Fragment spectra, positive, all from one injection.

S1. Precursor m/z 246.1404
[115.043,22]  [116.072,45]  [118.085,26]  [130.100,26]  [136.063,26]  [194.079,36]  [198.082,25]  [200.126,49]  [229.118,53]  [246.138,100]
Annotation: Small ions: 118.085 C5H12NO2+. Formula: undetermined. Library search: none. Elutes at 0.8 min.

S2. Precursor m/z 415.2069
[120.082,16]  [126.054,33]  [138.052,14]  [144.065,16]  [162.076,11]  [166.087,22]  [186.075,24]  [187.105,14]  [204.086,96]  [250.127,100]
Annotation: Small ions: 144.065 C6H10NO3+, 126.054 C6H8NO2+. Formula: undetermined. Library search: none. Elutes at 0.9 min.

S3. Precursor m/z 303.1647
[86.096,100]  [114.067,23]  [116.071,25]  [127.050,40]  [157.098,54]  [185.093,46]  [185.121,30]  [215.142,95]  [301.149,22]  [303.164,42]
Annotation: Small ions: 116.071 C5H10NO2+, 86.096 C5H12N+. Often a marker: 86.096 (leucine or isoleucine immonium); isomers are possible. Formula: undetermined. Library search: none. Elutes at 1.1 min.

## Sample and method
Organism: Mus musculus
Mass spectrometer: maXis
Run details: treatment: control with PIC; material: feces
Study: CalTech murine model autism study
